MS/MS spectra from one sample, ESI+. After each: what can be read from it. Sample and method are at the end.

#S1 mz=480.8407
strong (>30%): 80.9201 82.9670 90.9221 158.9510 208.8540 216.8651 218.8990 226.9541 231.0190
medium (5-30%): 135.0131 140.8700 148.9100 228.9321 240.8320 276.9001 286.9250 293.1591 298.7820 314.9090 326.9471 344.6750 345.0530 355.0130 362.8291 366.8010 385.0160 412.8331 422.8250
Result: Likely inorganic or metal-containing ion. It comes off at 6.4 min.

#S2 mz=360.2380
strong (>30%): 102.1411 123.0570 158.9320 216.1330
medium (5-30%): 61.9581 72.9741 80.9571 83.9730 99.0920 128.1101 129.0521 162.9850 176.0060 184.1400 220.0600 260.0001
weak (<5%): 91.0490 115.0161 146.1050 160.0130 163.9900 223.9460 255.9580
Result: Ion formula probably C18H34NO6+. A better scan would help confirm this. Much of the strong signal is not assigned to this ion. It comes off at 6.4 min.

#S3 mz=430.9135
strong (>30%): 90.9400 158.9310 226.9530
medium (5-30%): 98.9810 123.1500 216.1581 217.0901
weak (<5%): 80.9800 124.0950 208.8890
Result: Likely inorganic or metal-containing ion. It comes off at 6.4 min.

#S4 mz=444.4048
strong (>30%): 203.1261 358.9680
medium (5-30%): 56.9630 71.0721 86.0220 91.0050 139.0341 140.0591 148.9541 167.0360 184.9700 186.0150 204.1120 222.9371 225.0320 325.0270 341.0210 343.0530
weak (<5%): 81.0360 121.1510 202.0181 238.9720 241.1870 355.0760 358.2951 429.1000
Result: Ion formula probably C26H54NO4+. Much of the strong signal is not assigned to this ion. It comes off at 6.4 min.

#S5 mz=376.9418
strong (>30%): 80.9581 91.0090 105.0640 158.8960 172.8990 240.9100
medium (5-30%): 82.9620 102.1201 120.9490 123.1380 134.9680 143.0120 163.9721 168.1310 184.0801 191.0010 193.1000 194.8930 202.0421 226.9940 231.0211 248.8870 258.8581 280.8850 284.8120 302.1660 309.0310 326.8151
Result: Likely inorganic or metal-containing ion. A better scan would help confirm this. It comes off at 6.4 min.

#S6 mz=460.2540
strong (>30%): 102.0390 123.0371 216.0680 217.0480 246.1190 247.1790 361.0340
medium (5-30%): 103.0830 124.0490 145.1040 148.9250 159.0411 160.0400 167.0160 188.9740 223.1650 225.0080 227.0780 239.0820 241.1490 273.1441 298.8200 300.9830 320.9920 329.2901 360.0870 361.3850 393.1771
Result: Ion formula probably C22H38NO9+. A better scan would help confirm this. Much of the strong signal is not assigned to this ion. It comes off at 6.4 min.

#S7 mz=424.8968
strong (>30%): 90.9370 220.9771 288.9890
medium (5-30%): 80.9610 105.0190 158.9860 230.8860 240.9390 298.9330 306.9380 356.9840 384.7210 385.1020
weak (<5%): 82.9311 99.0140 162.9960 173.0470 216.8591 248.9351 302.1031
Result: Likely inorganic or metal-containing ion. It comes off at 6.4 min.

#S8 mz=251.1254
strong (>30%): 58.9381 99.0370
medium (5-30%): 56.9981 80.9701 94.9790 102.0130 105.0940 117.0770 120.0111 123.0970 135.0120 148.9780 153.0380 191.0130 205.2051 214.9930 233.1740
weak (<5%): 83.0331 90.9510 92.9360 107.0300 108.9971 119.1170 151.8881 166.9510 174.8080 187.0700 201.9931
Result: Ion formula probably C12H20NaO4+. Much of the strong signal is not assigned to this ion. It comes off at 6.4 min.

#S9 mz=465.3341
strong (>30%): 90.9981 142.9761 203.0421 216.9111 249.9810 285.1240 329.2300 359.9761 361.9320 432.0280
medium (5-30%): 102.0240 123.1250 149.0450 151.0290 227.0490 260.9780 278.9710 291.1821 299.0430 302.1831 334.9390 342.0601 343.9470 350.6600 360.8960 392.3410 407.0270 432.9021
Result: Ion formula probably C26H50KO4+. Another ion of the same compound would help confirm this. Much of the strong signal is not assigned to this ion. It comes off at 6.4 min.

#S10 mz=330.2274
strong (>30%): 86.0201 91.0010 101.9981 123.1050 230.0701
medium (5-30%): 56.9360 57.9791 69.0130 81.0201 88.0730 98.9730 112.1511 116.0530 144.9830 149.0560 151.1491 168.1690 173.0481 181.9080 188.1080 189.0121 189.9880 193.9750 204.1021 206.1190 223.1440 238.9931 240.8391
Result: Ion formula probably C17H32NO5+. It comes off at 6.4 min.

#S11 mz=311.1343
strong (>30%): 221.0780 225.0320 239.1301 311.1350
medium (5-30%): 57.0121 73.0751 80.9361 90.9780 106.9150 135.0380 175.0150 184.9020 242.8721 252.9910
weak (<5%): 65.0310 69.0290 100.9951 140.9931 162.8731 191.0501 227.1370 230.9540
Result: Likely siloxane background ion. A better scan would help confirm this. It comes off at 6.4 min.

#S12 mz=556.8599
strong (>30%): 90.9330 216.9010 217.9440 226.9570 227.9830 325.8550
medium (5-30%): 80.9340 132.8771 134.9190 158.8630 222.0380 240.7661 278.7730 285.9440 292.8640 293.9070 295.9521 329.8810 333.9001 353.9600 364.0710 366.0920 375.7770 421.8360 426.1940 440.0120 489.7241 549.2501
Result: Likely inorganic or metal-containing ion. It comes off at 6.4 min.

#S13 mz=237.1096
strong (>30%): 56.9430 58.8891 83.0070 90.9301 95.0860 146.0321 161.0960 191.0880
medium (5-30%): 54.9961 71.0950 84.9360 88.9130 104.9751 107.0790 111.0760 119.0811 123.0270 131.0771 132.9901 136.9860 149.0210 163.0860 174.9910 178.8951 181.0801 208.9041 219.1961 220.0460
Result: No confident formula. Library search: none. It comes off at 6.4 min.

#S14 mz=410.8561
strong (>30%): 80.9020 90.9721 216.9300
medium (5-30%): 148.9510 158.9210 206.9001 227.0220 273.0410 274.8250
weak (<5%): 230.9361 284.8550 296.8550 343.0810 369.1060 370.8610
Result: Likely inorganic or metal-containing ion. It comes off at 6.4 min.

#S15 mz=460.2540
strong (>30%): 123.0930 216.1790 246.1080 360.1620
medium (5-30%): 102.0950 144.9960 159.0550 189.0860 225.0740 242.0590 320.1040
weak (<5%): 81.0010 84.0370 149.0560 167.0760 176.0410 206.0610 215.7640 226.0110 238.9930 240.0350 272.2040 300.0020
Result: Ion formula probably C22H38NO9+. A better scan would help confirm this. It comes off at 6.4 min.

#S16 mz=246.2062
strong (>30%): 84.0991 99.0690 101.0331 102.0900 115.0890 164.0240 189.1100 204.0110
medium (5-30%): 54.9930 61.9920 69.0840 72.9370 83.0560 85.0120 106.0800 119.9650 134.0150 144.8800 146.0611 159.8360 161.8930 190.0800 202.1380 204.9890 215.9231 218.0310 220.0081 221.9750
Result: Ion formula probably C13H28NO3+. Much of the strong signal is not assigned to this ion. It comes off at 6.4 min.

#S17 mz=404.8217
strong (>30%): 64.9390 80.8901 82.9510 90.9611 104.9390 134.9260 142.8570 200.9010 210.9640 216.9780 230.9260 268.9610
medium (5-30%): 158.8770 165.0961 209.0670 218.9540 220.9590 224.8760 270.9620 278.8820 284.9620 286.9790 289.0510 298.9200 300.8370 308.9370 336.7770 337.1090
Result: Likely inorganic or metal-containing ion. It comes off at 6.4 min.

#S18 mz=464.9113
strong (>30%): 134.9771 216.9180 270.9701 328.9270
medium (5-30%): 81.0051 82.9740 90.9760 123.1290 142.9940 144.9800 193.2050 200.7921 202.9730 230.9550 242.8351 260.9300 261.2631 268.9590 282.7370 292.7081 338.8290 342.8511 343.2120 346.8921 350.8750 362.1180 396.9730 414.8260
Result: Likely inorganic or metal-containing ion. It comes off at 6.4 min.

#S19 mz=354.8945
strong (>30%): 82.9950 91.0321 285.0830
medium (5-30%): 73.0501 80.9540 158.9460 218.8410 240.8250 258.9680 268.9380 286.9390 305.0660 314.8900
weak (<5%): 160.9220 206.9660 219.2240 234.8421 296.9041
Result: Likely inorganic or metal-containing ion. A better scan would help confirm this. It comes off at 6.4 min.

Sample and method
Sample origin: Homo sapiens
Acquired on: Orbitrap Eclipse
Preparation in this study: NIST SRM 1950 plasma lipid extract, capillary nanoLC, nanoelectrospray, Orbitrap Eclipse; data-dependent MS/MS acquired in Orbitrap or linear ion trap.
Method: MS/MS in quadrupole linear ion trap
Material: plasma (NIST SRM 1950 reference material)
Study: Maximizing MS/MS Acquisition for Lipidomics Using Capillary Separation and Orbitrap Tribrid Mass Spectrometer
